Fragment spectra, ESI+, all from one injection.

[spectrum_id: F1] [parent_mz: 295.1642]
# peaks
84.0458(3);
85.0470(3);
86.0965(27) <C5H12N+>;
90.9491(2);
91.0540(18) <C7H7+>;
98.9766(3);
107.0490(3);
114.9495(3);
119.0497(14) <C8H7O+ (C7H16N2O3 lost)>;
119.0722(3);
120.0540(4);
120.0802(3);
123.0494(3);
127.0933(3);
132.9599(4);
134.1000(2);
136.0755(100) <C8H10NO+ (C7H13NO3 lost)>;
136.9317(3);
137.0789(10);
142.9558(7);
147.0431(2);
158.9390(5);
163.0151(2);
164.0683(3);
165.0537(21) <C9H9O3+ (C6H14N2O lost)>;
173.9606(6);
178.0840(2);
182.0811(15) <C9H12NO3+ (C6H11NO lost)>;
183.0857(3);
255.0603(3)
END
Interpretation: [M+H]+ of C15H22N2O4; probably H-Leu-Tyr-OH, CC(C)CC(N)C(=O)NC(Cc1ccc(O)cc1)C(=O)O or a near isomer. Class: Carboxylic acids and derivatives. Estimated probability 0.73. Eluted at 1.5 min.
Candidates for C15H22N2O4 [M+H]+, with the chance of each: H-Leu-Tyr-OH, CC(C)CC(N)C(=O)NC(Cc1ccc(O)cc1)C(=O)O (0.18) | Ile-Tyr, CCC(C)C(N)C(=O)NC(Cc1ccc(O)cc1)C(=O)O (0.04) | 2-(6-aminohexanoylamino)-3-(4-hydroxyphenyl)propanoic acid, NCCCCCC(=O)NC(Cc1ccc(O)cc1)C(=O)O (0.03) | none of these (0.75)

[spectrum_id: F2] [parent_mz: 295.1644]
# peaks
84.0457(3);
86.0969(42) <C5H12N+>;
91.0552(13);
109.0666(2);
110.0689(2);
119.0494(20) <C8H7O+ (C7H16N2O3 lost)>;
120.0812(11) <C8H10N+ (C7H13NO4 lost)>;
123.0455(4);
131.9499(3);
132.1022(3);
135.0296(2);
136.0752(100) <C8H10NO+ (C7H13NO3 lost)>;
136.9296(3);
137.0792(12);
142.9552(4);
144.0783(2);
145.0150(3);
158.9377(8);
164.0480(2);
165.0522(25);
166.0859(3);
173.9605(14);
176.9894(3);
182.0840(6);
196.9919(2);
198.1315(2)
END
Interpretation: [M+H]+ of C15H22N2O4; probably H-Leu-Tyr-OH, CC(C)CC(N)C(=O)NC(Cc1ccc(O)cc1)C(=O)O or a near isomer. Class: Carboxylic acids and derivatives. Estimated probability 0.72. Eluted at 1.6 min.
Candidates for C15H22N2O4 [M+H]+, with the chance of each: H-Leu-Tyr-OH, CC(C)CC(N)C(=O)NC(Cc1ccc(O)cc1)C(=O)O (0.18) | Ile-Tyr, CCC(C)C(N)C(=O)NC(Cc1ccc(O)cc1)C(=O)O (0.04) | 2-(6-aminohexanoylamino)-3-(4-hydroxyphenyl)propanoic acid, NCCCCCC(=O)NC(Cc1ccc(O)cc1)C(=O)O (0.03) | none of these (0.75)

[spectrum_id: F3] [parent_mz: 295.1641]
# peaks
85.0294(2);
86.0973(44) <C5H12N+>;
87.1003(2);
91.0551(13);
96.0789(3);
98.9751(7);
108.0582(3);
114.9487(2);
118.0669(3);
119.0497(16) <C8H7O+ (C7H16N2O3 lost)>;
120.0809(9) <C8H10N+ (C7H13NO4 lost)>;
123.0455(6);
124.0377(3);
132.9568(8);
136.0751(100) <C8H10NO+ (C7H13NO3 lost)>;
137.0796(11);
142.9529(5);
147.0435(7) <C9H7O2+ (C6H16N2O2 lost)>;
158.9390(3);
165.0548(27) <C9H9O3+ (C6H14N2O lost)>;
173.9596(9);
175.9486(2);
182.0811(5) <C9H12NO3+ (C6H11NO lost)>;
191.9739(3);
208.1198(3);
232.1275(3)
END
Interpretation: [M+H]+ of C15H22N2O4; probably H-Leu-Tyr-OH, CC(C)CC(N)C(=O)NC(Cc1ccc(O)cc1)C(=O)O or a near isomer. Class: Carboxylic acids and derivatives. Estimated probability 0.73. Eluted at 1.6 min.
Candidates for C15H22N2O4 [M+H]+, with the chance of each: H-Leu-Tyr-OH, CC(C)CC(N)C(=O)NC(Cc1ccc(O)cc1)C(=O)O (0.18) | Ile-Tyr, CCC(C)C(N)C(=O)NC(Cc1ccc(O)cc1)C(=O)O (0.04) | 2-(6-aminohexanoylamino)-3-(4-hydroxyphenyl)propanoic acid, NCCCCCC(=O)NC(Cc1ccc(O)cc1)C(=O)O (0.03) | none of these (0.75)

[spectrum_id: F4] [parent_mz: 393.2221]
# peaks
72.0811(8) <C4H10N+>;
84.0827(8);
86.0962(16) <C5H12N+>;
112.0759(22) <C6H10NO+>;
116.0704(18) <C5H10NO2+>;
120.0799(8) <C8H10N+>;
126.0897(17);
128.1066(41) <C7H14NO+>;
132.1019(13) <C6H14NO2+>;
150.0907(39) <C9H12NO+>;
154.0889(8);
164.1062(17) <C10H14NO+>;
182.1157(16) <C10H16NO2+>;
198.1130(36) <C10H16NO3+ (C7H17NO5 lost)>;
210.1113(24) <C11H16NO3+ (C6H17NO5 lost)>;
212.1290(14) <C11H18NO3+ (C6H15NO5 lost)>;
213.1344(9);
216.1232(37) <C10H18NO4+ (C7H15NO4 lost)>;
229.1549(15) <C11H21N2O3+ (C6H12O5 lost)>;
230.1374(67) <C11H20NO4+ (C6H13NO4 lost)>;
231.1696(7) <C11H23N2O3+ (C6H10O5 lost)>;
233.1488(8) <C10H21N2O4+ (C7H12O4 lost)>;
245.1137(8) <C10H17N2O5+ (C7H16O3 lost)>;
257.1485(9) <C12H21N2O4+ (C5H12O4 lost)>;
271.1653(16) <C13H23N2O4+ (C4H10O4 lost)>;
275.1623(12);
291.1716(8);
307.1650(24) <C16H23N2O4+ (CH10O4 lost)>;
308.1660(9);
309.1817(100) <C16H25N2O4+ (CH8O4 lost)>;
310.1829(11);
339.1914(29) <C17H27N2O5+ (3 H2O lost)>;
355.1850(20);
356.1931(9);
357.2083(16);
375.2128(14) <C17H31N2O7+ (H2O lost)>
END
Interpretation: Likely formula C17H32N2O8 ([M+H]+, ion C17H33N2O8+). Class: Carboxylic acids and derivatives. This scan alone may not settle the call. Estimated probability 0.91. Eluted at 1.6 min.

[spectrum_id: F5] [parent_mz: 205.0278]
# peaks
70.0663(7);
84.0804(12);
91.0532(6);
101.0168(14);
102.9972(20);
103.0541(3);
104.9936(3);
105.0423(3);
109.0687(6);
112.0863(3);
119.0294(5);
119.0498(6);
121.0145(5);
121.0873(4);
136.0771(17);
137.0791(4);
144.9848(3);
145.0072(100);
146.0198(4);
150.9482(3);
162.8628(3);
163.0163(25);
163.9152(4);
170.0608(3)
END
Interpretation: Precursor loses C2H2O to 163.0163, C2H4O2 to 145.0072. No confident formula. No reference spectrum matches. Eluted at 1.7 min.

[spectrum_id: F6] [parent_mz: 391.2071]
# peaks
86.0975(17);
112.0756(49) <C6H10NO+>;
116.0714(11) <C5H10NO2+>;
128.1068(20) <C7H14NO+>;
136.0751(10) <C8H10NO+>;
150.0920(22) <C9H12NO+>;
154.0877(13);
164.1063(31) <C10H14NO+>;
167.0819(13) <C8H11N2O2+>;
182.1151(16);
196.1339(14) <C11H18NO2+ (C6H13NO6 lost)>;
197.1273(10) <C10H17N2O2+ (C7H14O6 lost)>;
198.1133(20) <C10H16NO3+ (C7H15NO5 lost)>;
210.1133(10) <C11H16NO3+ (C6H15NO5 lost)>;
212.1249(32);
214.1429(16) <C11H20NO3+ (C6H11NO5 lost)>;
216.1227(44) <C10H18NO4+ (C7H13NO4 lost)>;
224.0922(12);
229.1564(31) <C16H21O+ (CH10N2O7 lost)>;
230.1386(100) <C11H20NO4+ (C6H11NO4 lost)>;
231.1410(11);
232.1173(16) <C10H18NO5+ (C7H13NO3 lost)>;
242.1035(12) <C14H14N2O2+•>;
244.1239(10);
258.1356(13) <C15H18N2O2+•>;
271.1646(17) <C13H23N2O4+ (C4H8O4 lost)>;
307.1641(55) <C16H23N2O4+ (CH8O4 lost)>;
308.1701(10);
309.1818(37) <C16H25N2O4+ (CH6O4 lost)>;
310.1810(13);
337.1791(10);
339.1891(12);
355.1882(59);
356.1897(10);
357.2006(19);
373.1990(11)
END
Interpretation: Best ion formula, uncertain: C17H31N2O8+. This scan alone may not settle the call. Estimated probability 0.74. Eluted at 1.7 min.

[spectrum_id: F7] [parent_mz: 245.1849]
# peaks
69.0705(5) <C5H9+ (C7H16N2O3 lost)>;
70.0662(9);
84.0799(8) <C5H10N+ (C7H15NO3 lost)>;
86.0966(100) <C5H12N+ (C7H13NO3 lost)>;
87.1096(4);
101.0075(3);
101.9688(3);
102.9950(3);
103.0382(4) <C4H7O3+ (C8H18N2 lost)>;
110.0704(3);
120.0018(3);
124.0256(3);
125.0728(3);
130.0650(3);
130.0816(3);
140.0815(4);
143.0194(8);
145.0071(44);
145.0739(3);
146.0961(3);
154.0723(5);
155.0743(3);
156.0818(3);
161.0297(3);
162.0239(3);
163.0186(29);
180.0815(3);
180.1746(3)
END
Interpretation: Likely formula C12H24N2O3 ([M+H]+, ion C12H25N2O3+). Class: Carboxylic acids and derivatives. Estimated probability 0.87. Eluted at 1.7 min.

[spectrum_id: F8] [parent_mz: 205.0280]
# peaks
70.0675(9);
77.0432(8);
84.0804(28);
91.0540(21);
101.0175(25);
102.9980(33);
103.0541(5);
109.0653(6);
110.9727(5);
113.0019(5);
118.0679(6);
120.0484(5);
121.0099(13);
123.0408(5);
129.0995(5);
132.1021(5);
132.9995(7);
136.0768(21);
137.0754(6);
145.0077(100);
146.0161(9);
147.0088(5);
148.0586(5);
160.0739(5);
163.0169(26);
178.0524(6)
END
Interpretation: Precursor loses C2H2O to 163.0169, C2H4O2 to 145.0077. By mass alone: 109.0653 C7H9O+, 91.0540 C7H7+. Possible markers: 91.0540 (benzyl or tropylium). No confident formula. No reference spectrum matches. Eluted at 1.8 min.

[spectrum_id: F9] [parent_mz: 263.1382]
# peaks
70.0655(32) <C4H8N+ (C10H11NO3 lost)>;
72.0814(2);
91.0561(2);
93.0693(3);
98.9758(3);
100.9718(2);
102.0560(2);
102.9684(3);
103.0544(15) <C8H7+ (C6H12N2O3 lost)>;
104.0550(3);
110.0726(4);
116.0708(8) <C5H10NO2+ (C9H9NO lost)>;
120.0804(100) <C8H10N+ (C6H9NO3 lost)>;
121.0844(4);
145.0069(21);
160.9901(2);
163.0190(11);
231.1225(3)
END
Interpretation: [M+H]+ of C14H18N2O3; a weak lead is Prolylyphenylalanine, O=C(O)C(Cc1ccccc1)NC(=O)C1CCCN1 or something close to it. Class: Carboxylic acids and derivatives. Estimated probability 0.65. Eluted at 1.8 min.
Candidates for C14H18N2O3 [M+H]+, with the chance of each: Prolylyphenylalanine, O=C(O)C(Cc1ccccc1)NC(=O)C1CCCN1 (0.65) | none of these (0.35)

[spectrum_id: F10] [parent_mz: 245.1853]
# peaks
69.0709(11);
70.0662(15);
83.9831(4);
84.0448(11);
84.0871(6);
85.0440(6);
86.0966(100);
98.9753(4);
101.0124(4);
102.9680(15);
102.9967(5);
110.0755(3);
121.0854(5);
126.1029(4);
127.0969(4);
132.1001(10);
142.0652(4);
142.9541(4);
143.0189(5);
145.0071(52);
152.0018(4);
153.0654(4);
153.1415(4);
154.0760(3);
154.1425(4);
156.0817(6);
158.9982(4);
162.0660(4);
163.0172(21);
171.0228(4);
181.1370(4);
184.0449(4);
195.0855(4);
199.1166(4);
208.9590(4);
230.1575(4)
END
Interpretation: Likely formula C12H24N2O3 ([M+H]+, ion C12H25N2O3+). Eluted at 1.8 min.

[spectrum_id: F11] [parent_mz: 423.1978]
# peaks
86.0964(10) <C5H12N+>;
100.1138(6);
102.0571(9);
103.0413(5);
112.0512(6);
112.0751(6) <C6H10NO+>;
116.0689(5);
126.0561(4);
128.1062(100) <C7H14NO+>;
129.1092(16);
136.0749(56) <C8H10NO+>;
137.0785(8);
138.0558(5);
148.0585(16);
161.0495(5);
190.0744(6);
197.1284(7) <C10H17N2O2+>;
198.0961(5) <C6H16NO6+>;
212.1234(6);
229.1543(5) <C11H21N2O3+ (C6H10O7 lost)>;
230.1330(17);
239.1375(9) <C12H19N2O3+ (C5H12O7 lost)>;
247.1095(5);
249.1561(20);
255.1362(6);
261.1444(18) <C11H21N2O5+ (C6H10O5 lost)>;
263.1410(5);
265.0872(5);
285.1393(9);
294.1557(6);
303.1545(28) <C13H23N2O6+ (C4H8O4 lost)>;
304.1577(9);
311.1218(5) <C14H19N2O6+ (C3H12O4 lost)>;
339.1548(22) <C16H23N2O6+ (CH8O4 lost)>;
340.1566(5);
389.1714(16)
END
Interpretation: Likely formula C17H30N2O10 ([M+H]+, ion C17H31N2O10+). Class: Carboxylic acids and derivatives. Estimated probability 0.71. Eluted at 1.8 min.
Candidates for C17H30N2O10 [M+H]+, with the chance of each: N-Fructosyl isoleucylglutamate, CCC(C)C(NCC1(O)OCC(O)C(O)C1O)C(=O)NC(CCC(=O)O)C(=O)O (0.11) | none of these (0.89)

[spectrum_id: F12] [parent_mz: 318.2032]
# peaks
70.0676(7);
72.0805(34) <C4H10N+>;
73.0786(5);
84.0469(6);
86.0971(43) <C5H12N+>;
87.0556(5) <C3H7N2O+>;
87.1020(4);
88.0403(9);
98.9759(23);
114.0895(17);
116.0687(6);
127.0867(8) <C6H11N2O+ (C8H17NO4 lost)>;
128.1063(9) <C7H14NO+ (C7H14N2O4 lost)>;
132.1034(10);
136.0820(5);
138.9675(5);
143.1123(5);
158.0966(23) <C11H12N+ (C3H16N2O5 lost)>;
159.1133(100) <C7H15N2O2+ (C7H13NO3 lost)>;
160.1187(11);
170.1004(7);
171.1451(15);
172.1152(8);
172.1541(6);
173.1284(29) <C8H17N2O2+ (C6H11NO3 lost)>;
177.0078(7);
184.0790(7);
185.1089(6);
197.1290(6) <C10H17N2O2+ (C4H11NO3 lost)>;
198.0914(4);
199.1387(5);
217.1517(4);
235.1562(5);
252.1499(5);
255.1310(4);
272.0678(5)
END
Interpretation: Likely formula C14H27N3O5 ([M+H]+, ion C14H28N3O5+). This scan alone may not settle the call. Estimated probability 0.91. Eluted at 1.8 min.
Candidates for C14H27N3O5 [M+H]+, with the chance of each: Ser-Val-Ile, CCC(C)C(NC(=O)C(NC(=O)C(N)CO)C(C)C)C(=O)O (0.08) | Ser-Val-Leu, CC(C)CC(NC(=O)C(NC(=O)C(N)CO)C(C)C)C(=O)O (0.07) | Ser-Leu-Val, CC(C)CC(NC(=O)C(N)CO)C(=O)NC(C(=O)O)C(C)C (0.03) | none of these (0.82)

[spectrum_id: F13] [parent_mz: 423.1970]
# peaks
84.0438(6) <C4H6NO+>;
85.0281(9) <C4H5O2+>;
86.0971(26) <C5H12N+>;
102.0561(6);
112.0756(14) <C6H10NO+>;
126.0546(16) <C6H8NO2+>;
128.1069(100) <C7H14NO+>;
130.0481(8);
136.0751(71) <C8H10NO+>;
137.0805(9);
148.0592(25) <C5H10NO4+>;
163.0957(6) <C7H15O4+>;
164.1054(9) <C10H14NO+>;
171.0783(7);
183.1479(6) <C10H19N2O+>;
190.0684(12);
194.1176(6) <C11H16NO2+>;
196.1324(6) <C11H18NO2+>;
213.1275(6) <C15H17O+>;
215.1105(5);
221.1270(8) <C12H17N2O2+>;
226.0712(7) <C10H12NO5+ (C7H19NO5 lost)>;
230.1376(25) <C11H20NO4+ (C6H11NO6 lost)>;
231.1434(8);
243.1325(12) <C11H19N2O4+ (C6H12O6 lost)>;
249.1607(7) <C14H21N2O2+ (C3H10O8 lost)>;
257.1563(5);
261.1444(17) <C11H21N2O5+ (C6H10O5 lost)>;
262.1490(7);
263.1398(9) <C14H19N2O3+ (C3H12O7 lost)>;
302.0887(5);
303.1546(32) <C13H23N2O6+ (C4H8O4 lost)>;
304.1591(7);
305.1471(13) <C16H21N2O4+ (CH10O6 lost)>;
339.1561(20) <C16H23N2O6+ (CH8O4 lost)>;
389.1684(24) <C17H27NO9+•>
END
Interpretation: Likely formula C17H30N2O10 ([M+H]+, ion C17H31N2O10+). Class: Carboxylic acids and derivatives. Estimated probability 0.71. Eluted at 1.8 min.
Candidates for C17H30N2O10 [M+H]+, with the chance of each: N-Fructosyl isoleucylglutamate, CCC(C)C(NCC1(O)OCC(O)C(O)C1O)C(=O)NC(CCC(=O)O)C(=O)O (0.11) | none of these (0.89)

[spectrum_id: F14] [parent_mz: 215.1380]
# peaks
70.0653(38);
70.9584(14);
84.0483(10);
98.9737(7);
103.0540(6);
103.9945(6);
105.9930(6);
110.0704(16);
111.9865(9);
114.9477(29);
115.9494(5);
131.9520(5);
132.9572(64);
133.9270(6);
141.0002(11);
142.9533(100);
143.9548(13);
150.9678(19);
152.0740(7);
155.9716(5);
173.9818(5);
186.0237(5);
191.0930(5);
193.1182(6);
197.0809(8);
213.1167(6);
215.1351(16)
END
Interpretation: Likely inorganic or metal-containing ion. This scan alone may not settle the call. Estimated probability 0.78. Eluted at 1.8 min.

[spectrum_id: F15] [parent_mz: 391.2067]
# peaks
86.0968(15) <C5H12N+>;
110.0741(11);
112.0754(100) <C6H10NO+>;
114.0890(13);
127.0397(9) <C6H7O3+>;
128.1080(23);
129.1039(9);
136.0770(15);
142.0881(14);
150.0901(21) <C9H12NO+>;
154.0923(7);
164.1064(10) <C10H14NO+>;
166.1250(7);
168.0337(7);
168.1018(9) <C9H14NO2+>;
182.1133(8);
194.1163(14) <C11H16NO2+ (C6H15NO6 lost)>;
196.0964(16) <C10H14NO3+ (C7H17NO5 lost)>;
197.1273(12) <C10H17N2O2+ (C7H14O6 lost)>;
212.1260(24) <C11H18NO3+ (C6H13NO5 lost)>;
214.1061(29) <C10H16NO4+ (C7H15NO4 lost)>;
214.1431(8) <C11H20NO3+ (C6H11NO5 lost)>;
216.1229(13) <C10H18NO4+ (C7H13NO4 lost)>;
229.1548(47) <C11H21N2O3+ (C6H10O5 lost)>;
230.1378(96) <C11H20NO4+ (C6H11NO4 lost)>;
231.1391(11);
232.1165(28) <C10H18NO5+ (C7H13NO3 lost)>;
258.1344(10) <C12H20NO5+ (C5H11NO3 lost)>;
271.1621(33);
272.1661(10);
307.1663(41) <C16H23N2O4+ (CH8O4 lost)>;
308.1628(12);
309.1777(23);
355.1853(85) <C17H27N2O6+ (2 H2O lost)>;
356.1895(27);
373.1960(11) <C17H29N2O7+ (H2O lost)>
END
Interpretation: Likely formula C17H30N2O8 ([M+H]+, ion C17H31N2O8+). This scan alone may not settle the call. Estimated probability 0.75. Eluted at 1.9 min.

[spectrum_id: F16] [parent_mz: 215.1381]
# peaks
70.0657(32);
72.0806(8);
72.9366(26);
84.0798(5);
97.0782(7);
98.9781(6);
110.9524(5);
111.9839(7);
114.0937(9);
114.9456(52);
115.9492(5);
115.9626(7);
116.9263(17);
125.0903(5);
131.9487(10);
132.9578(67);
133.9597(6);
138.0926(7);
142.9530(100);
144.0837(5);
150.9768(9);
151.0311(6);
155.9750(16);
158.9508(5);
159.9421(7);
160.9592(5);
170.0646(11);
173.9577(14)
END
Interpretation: Composition C10H19N2O3+; not identified further. Possibly formed in the source. Some main peaks are unassigned, so the spectrum may be mixed. Eluted at 1.9 min.

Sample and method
Mass spectrometer: impact
Setting: static 24-well plate, 37 C
Run type: medium control
Time: 72 h
Medium: Cordwell artificial sputum medium
Study: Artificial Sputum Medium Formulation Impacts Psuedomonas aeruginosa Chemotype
Keywords: artificial sputum medium, ASM, Biofilm
MassIVE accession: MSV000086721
